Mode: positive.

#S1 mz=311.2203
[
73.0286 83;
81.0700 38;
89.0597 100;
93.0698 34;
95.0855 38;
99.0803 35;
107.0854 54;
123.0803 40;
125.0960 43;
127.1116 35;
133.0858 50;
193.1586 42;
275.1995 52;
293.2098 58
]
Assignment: C18H31O4+; most likely C18H30O4 as [M+H]+. No structure assigned. Confidence 0.90. Eluted at 3.3 min.
Assigned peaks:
- 293.2098 C18H29O3+
- 275.1995 C18H27O2+
- 193.1586 C13H21O+
- 127.1116 C8H15O+
- 125.0960 C8H13O+
- 123.0803 C8H11O+
- 107.0854 C8H11+
- 99.0803 C6H11O+
- 95.0855 C7H11+
- 93.0698 C7H9+
- 81.0700 C6H9+
- 73.0286 C3H5O2+

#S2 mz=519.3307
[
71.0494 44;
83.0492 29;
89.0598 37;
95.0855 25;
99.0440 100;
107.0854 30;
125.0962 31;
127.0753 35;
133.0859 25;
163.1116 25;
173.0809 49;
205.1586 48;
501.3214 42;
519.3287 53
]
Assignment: Ion formula probably C30H47O7+. The call may need more than this one scan. Confidence 0.59. Eluted at 3.4 min.
Assigned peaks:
- 519.3287 precursor
- 501.3214 C30H45O6+
- 205.1586 C14H21O+
- 173.0809 C8H13O4+
- 163.1116 C11H15O+
- 127.0753 C7H11O2+
- 125.0962 C8H13O+
- 107.0854 C8H11+
- 99.0440 C5H7O2+
- 95.0855 C7H11+
- 83.0492 C5H7O+
- 71.0494 C4H7O+

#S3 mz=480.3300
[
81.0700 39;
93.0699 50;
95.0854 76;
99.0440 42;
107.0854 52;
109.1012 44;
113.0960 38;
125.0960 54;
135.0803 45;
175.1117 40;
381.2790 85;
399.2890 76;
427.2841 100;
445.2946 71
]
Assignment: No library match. Ranked ion formulas (unconfirmed): C27H46NO6+ 0.55. Under C27H46NO6+: main product ions: 445.2946 C27H41O5+, 427.2841 C27H39O4+, 399.2890 C26H39O3+, 381.2790 C26H37O2+, 175.1117 C12H15O+, 135.0803 C9H11O+, 125.0960 C8H13O+, 113.0960 C7H13O+, 109.1012 C8H13+, 107.0854 C8H11+, 99.0440 C5H7O2+, 95.0854 C7H11+, 93.0699 C7H9+, 81.0700 C6H9+. Losses from the precursor: H2O + NH3 to 445.2946. Eluted at 3.4 min.

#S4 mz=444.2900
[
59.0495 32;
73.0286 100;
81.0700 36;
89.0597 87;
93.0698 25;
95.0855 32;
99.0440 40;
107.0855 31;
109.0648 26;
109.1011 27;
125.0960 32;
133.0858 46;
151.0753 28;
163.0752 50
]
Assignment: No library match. No confident formula. Low-mass fragments fit 125.0960 C8H13O+, 109.1011 C8H13+, 109.0648 C7H9O+, 107.0855 C8H11+, 99.0440 C5H7O2+, 95.0855 C7H11+, 93.0698 C7H9+, 89.0597 C4H9O2+, 81.0700 C6H9+, 73.0286 C3H5O2+, 59.0495 C3H7O+. Often a marker: 89.0597 (polyethylene glycol unit); isomers are possible. Eluted at 3.4 min.

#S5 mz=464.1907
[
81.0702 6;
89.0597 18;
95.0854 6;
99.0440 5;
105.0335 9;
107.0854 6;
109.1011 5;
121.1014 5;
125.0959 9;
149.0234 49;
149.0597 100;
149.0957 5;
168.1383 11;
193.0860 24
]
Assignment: C23H30NO9+; most likely C23H26O9 as [M+NH4]+. No structure assigned. Confidence 0.75. Eluted at 3.4 min.
Assigned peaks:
- 193.0860 C11H13O3+
- 168.1383 C10H18NO+
- 149.0957 C10H13O+
- 149.0597 C9H9O2+
- 149.0234 C8H5O3+
- 125.0959 C8H13O+
- 121.1014 C9H13+
- 109.1011 C8H13+
- 107.0854 C8H11+
- 105.0335 C7H5O+
- 99.0440 C5H7O2+
- 95.0854 C7H11+
- 89.0597 C4H9O2+
- 81.0702 C6H9+

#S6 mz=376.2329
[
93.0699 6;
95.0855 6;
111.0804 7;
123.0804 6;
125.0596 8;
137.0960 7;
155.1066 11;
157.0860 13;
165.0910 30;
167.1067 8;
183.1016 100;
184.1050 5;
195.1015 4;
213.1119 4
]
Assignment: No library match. Ranked ion formulas (unconfirmed): C18H34NO7+ 0.80. Under C18H34NO7+: assigned ions: 213.1119 C11H17O4+, 195.1015 C11H15O3+, 183.1016 C10H15O3+, 167.1067 C10H15O2+, 165.0910 C10H13O2+, 157.0860 C8H13O3+, 155.1066 C9H15O2+, 137.0960 C9H13O+, 125.0596 C7H9O2+, 123.0804 C8H11O+, 111.0804 C7H11O+, 95.0855 C7H11+, 93.0699 C7H9+. Eluted at 3.5 min.

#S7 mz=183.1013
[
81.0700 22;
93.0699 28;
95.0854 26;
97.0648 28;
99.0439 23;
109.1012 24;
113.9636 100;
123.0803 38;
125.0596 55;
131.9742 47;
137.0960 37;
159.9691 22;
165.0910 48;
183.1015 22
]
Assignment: C10H15O3+; most likely C10H14O3 as [M+H]+. No structure assigned. Confidence 0.78. Eluted at 3.5 min.
Assigned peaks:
- 183.1015 precursor
- 165.0910 C10H13O2+
- 137.0960 C9H13O+
- 125.0596 C7H9O2+
- 123.0803 C8H11O+
- 109.1012 C8H13+
- 99.0439 C5H7O2+
- 97.0648 C6H9O+
- 95.0854 C7H11+
- 93.0699 C7H9+
- 81.0700 C6H9+

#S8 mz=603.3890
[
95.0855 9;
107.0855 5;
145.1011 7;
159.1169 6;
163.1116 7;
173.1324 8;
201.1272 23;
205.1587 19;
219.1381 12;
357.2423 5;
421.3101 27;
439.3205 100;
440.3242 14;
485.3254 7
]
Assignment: Ion formula probably C35H55O8+. Confidence 0.60. Eluted at 3.5 min.
Chance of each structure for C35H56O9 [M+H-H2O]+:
- CC1OC(OCC2C(O)CC(O)C3(C)C2CCC2(C)C3CC=C3C4CC(C)(C(=O)O)CCC4(C)CCC32C)C(O)C(O)C1O: 0.15
- not listed: 0.85
Assigned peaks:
- 485.3254 C30H45O5+
- 439.3205 C29H43O3+
- 421.3101 C29H41O2+
- 357.2423 C23H33O3+
- 219.1381 C14H19O2+
- 205.1587 C14H21O+
- 201.1272 C14H17O+
- 173.1324 C13H17+
- 163.1116 C11H15O+
- 159.1169 C12H15+
- 145.1011 C11H13+
- 107.0855 C8H11+
- 95.0855 C7H11+

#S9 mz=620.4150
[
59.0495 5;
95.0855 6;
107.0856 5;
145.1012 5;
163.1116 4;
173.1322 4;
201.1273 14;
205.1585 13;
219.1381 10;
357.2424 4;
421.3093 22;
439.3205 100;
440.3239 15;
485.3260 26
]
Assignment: Ion formula probably C35H58NO8+. Confidence 0.59. Eluted at 3.5 min.
Assigned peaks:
- 485.3260 C30H45O5+
- 439.3205 C29H43O3+
- 357.2424 C23H33O3+
- 219.1381 C14H19O2+
- 205.1585 C14H21O+
- 201.1273 C14H17O+
- 163.1116 C11H15O+
- 145.1012 C11H13+
- 107.0856 C8H11+
- 95.0855 C7H11+
- 59.0495 C3H7O+

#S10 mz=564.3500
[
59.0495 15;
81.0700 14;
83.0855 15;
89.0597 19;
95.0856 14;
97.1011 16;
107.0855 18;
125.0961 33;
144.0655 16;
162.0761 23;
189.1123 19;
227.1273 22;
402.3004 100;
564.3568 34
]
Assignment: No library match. Ranked ion formulas (unconfirmed): C31H50NO8+ 0.32. Low-mass fragments fit 144.0655 C6H10NO3+, 125.0961 C8H13O+, 107.0855 C8H11+, 97.1011 C7H13+, 95.0856 C7H11+, 89.0597 C4H9O2+, 83.0855 C6H11+, 81.0700 C6H9+, 59.0495 C3H7O+. Often a marker: 89.0597 (polyethylene glycol unit); isomers are possible. Eluted at 3.5 min.

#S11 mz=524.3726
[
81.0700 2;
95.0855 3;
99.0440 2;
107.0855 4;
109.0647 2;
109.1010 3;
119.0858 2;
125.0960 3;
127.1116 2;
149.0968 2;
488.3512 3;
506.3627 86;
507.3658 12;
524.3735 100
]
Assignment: Ion formula probably C26H55NO7P+. This scan alone may not settle the call. Confidence 0.85. Eluted at 3.5 min.
Assigned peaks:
- 524.3735 precursor
- 506.3627 C26H53NO6P+
- 107.0855 C8H11+

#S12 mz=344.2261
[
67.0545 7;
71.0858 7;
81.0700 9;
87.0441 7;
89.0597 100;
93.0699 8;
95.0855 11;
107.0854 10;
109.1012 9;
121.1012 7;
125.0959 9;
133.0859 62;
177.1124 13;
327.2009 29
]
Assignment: [M+NH4]+ of C14H30O8; best candidate, uncertain: heptaethylene glycol, OCCOCCOCCOCCOCCOCCOCCO. Confidence 0.63. Eluted at 3.5 min.
Chance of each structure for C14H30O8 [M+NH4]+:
- heptaethylene glycol, OCCOCCOCCOCCOCCOCCOCCO: 0.63
- not listed: 0.37
Assigned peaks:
- 327.2009 C14H31O8+
- 177.1124 C8H17O4+
- 133.0859 C6H13O3+
- 125.0959 C8H13O+
- 121.1012 C9H13+
- 109.1012 C8H13+
- 107.0854 C8H11+
- 95.0855 C7H11+
- 93.0699 C7H9+
- 89.0597 C4H9O2+
- 87.0441 C4H7O2+
- 81.0700 C6H9+
- 71.0858 C5H11+
- 67.0545 C5H7+

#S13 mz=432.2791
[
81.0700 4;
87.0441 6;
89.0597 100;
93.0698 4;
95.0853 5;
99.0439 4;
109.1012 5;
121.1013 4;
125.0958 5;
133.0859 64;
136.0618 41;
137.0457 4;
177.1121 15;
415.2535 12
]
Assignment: [M+NH4]+ of C18H38O10, probably Nonaethylene glycol, OCCOCCOCCOCCOCCOCCOCCOCCOCCO. Likely class: Organooxygen compounds. Confidence 0.82. Eluted at 3.5 min.
Chance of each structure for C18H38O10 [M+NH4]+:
- Nonaethylene glycol, OCCOCCOCCOCCOCCOCCOCCOCCOCCO: 0.82
- not listed: 0.18
Assigned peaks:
- 415.2535 C18H39O10+
- 177.1121 C8H17O4+ (*CCOCCOCCOCCO)
- 133.0859 C6H13O3+ (*CCOCCOCCO)
- 125.0958 C8H13O+
- 109.1012 C8H13+
- 95.0853 C7H11+
- 89.0597 C4H9O2+ (*CCOCCO)
- 87.0441 C4H7O2+
- 81.0700 C6H9+

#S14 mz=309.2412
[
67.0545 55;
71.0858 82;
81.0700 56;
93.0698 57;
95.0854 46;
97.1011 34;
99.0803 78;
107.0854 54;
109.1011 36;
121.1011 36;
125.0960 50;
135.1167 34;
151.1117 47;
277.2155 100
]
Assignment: Probably FA 18:3;O methyl ester, C19H32O3, as [M+H]+. Confidence 0.72. Eluted at 3.5 min.
Assigned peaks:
- 277.2155 C18H29O2+
- 151.1117 C10H15O+
- 135.1167 C10H15+
- 125.0960 C8H13O+
- 121.1011 C9H13+
- 109.1011 C8H13+
- 107.0854 C8H11+
- 99.0803 C6H11O+
- 97.1011 C7H13+
- 95.0854 C7H11+
- 93.0698 C7H9+
- 81.0700 C6H9+
- 71.0858 C5H11+
- 67.0545 C5H7+

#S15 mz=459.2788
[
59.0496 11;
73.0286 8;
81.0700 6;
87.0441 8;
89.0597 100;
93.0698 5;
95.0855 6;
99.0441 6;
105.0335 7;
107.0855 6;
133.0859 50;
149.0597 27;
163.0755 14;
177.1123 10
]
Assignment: [M+H]+ of C20H42O11, probably decaethylene glycol, OCCOCCOCCOCCOCCOCCOCCOCCOCCOCCO. Confidence 0.79. Eluted at 3.6 min.
Chance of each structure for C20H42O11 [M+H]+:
- decaethylene glycol, OCCOCCOCCOCCOCCOCCOCCOCCOCCOCCO: 0.79
- not listed: 0.21
Assigned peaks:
- 177.1123 C8H17O4+ (*CCOCCOCCOCCO)
- 163.0755 C10H11O2+
- 149.0597 C9H9O2+
- 133.0859 C6H13O3+ (*CCOCCOCCO)
- 107.0855 C8H11+
- 105.0335 C7H5O+
- 99.0441 C5H7O2+
- 95.0855 C7H11+
- 93.0698 C7H9+
- 89.0597 C4H9O2+ (*CCOCCO)
- 87.0441 C4H7O2+
- 81.0700 C6H9+
- 73.0286 C3H5O2+
- 59.0496 C3H7O+

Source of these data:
Source given for the study: environmental samples
Instrument: Q Exactive
Preparation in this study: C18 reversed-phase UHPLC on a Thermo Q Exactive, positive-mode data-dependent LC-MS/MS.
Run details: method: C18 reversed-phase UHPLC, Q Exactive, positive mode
Data set: EMP 500 Metabolomics
Tags: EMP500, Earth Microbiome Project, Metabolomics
